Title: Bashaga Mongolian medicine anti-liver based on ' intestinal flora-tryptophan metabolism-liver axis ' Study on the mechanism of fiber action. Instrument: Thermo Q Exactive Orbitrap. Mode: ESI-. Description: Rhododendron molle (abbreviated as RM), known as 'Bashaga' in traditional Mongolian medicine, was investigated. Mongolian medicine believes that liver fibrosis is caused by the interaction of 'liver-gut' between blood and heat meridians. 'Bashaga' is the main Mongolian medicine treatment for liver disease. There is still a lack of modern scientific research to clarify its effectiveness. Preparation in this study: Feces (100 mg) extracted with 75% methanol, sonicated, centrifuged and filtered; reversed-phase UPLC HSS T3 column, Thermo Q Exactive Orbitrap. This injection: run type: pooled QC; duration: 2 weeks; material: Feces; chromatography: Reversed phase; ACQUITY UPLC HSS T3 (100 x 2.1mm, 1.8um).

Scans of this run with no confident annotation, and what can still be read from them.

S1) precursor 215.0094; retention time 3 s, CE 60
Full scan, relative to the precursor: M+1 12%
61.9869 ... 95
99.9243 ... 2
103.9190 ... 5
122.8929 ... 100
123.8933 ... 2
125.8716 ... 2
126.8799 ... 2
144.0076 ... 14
Likely inorganic or metal-containing ion.

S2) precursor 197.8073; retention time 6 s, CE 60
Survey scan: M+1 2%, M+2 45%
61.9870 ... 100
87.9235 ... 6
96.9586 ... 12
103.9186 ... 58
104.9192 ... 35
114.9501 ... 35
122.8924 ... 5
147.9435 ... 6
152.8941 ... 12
Likely inorganic or metal-containing ion.

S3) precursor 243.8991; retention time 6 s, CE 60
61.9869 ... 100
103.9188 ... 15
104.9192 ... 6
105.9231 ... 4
Likely inorganic or metal-containing ion. A better scan would help confirm this.

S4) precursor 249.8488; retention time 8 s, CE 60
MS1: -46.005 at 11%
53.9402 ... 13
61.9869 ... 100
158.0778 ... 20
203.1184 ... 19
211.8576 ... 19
Likely inorganic or metal-containing ion.

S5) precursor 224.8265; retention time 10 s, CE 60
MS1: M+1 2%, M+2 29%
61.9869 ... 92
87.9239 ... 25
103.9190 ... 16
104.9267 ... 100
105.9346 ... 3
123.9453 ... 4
Likely inorganic or metal-containing ion.

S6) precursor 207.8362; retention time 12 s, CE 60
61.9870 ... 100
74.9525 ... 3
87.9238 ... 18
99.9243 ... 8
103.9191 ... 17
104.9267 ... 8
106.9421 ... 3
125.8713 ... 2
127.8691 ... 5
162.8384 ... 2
Likely inorganic or metal-containing ion. The spectrum may be mixed.

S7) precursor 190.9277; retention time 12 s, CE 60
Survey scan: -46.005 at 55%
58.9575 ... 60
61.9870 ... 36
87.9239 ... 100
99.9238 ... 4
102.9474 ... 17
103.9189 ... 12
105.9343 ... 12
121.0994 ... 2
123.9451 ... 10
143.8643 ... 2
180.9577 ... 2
Likely inorganic or metal-containing ion.

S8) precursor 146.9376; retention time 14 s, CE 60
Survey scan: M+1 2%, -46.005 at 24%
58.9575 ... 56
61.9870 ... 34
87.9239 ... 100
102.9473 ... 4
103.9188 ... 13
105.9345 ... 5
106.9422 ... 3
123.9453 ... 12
Likely inorganic or metal-containing ion.

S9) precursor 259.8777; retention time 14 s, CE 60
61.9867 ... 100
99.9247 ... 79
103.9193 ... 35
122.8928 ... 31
Likely inorganic or metal-containing ion.

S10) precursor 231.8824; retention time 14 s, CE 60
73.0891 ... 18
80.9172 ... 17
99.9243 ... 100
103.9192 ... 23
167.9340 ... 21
Likely inorganic or metal-containing ion.

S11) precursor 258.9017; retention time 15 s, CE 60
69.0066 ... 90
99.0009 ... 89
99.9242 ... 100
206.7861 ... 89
Likely inorganic or metal-containing ion. A better scan would help confirm this.

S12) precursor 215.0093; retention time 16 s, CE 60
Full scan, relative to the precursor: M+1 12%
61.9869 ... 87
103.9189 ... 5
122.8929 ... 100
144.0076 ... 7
Likely inorganic or metal-containing ion.

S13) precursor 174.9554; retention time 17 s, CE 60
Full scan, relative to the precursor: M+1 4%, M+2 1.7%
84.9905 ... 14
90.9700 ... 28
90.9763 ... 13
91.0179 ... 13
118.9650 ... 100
Likely inorganic or metal-containing ion.

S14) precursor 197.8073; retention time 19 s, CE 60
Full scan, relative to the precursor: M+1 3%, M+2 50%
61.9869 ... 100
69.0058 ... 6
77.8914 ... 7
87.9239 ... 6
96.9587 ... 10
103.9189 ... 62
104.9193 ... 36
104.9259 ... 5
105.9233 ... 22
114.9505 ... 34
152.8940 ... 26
Likely inorganic or metal-containing ion.

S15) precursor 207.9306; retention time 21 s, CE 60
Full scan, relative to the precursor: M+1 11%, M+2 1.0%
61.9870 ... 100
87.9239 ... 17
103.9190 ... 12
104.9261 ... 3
Likely inorganic or metal-containing ion.

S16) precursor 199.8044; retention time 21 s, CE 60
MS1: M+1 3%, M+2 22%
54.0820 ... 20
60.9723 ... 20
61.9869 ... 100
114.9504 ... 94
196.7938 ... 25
Likely inorganic or metal-containing ion.

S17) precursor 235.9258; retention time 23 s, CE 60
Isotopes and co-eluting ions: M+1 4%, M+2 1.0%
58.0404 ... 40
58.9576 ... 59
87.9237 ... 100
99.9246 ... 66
Likely inorganic or metal-containing ion.

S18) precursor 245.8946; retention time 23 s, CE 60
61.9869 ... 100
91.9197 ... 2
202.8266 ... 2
Likely inorganic or metal-containing ion. A better scan would help confirm this.

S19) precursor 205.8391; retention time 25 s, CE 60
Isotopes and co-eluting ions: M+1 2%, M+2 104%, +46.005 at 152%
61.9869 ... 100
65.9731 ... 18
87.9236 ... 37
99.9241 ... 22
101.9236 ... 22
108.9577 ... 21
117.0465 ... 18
Likely inorganic or metal-containing ion.
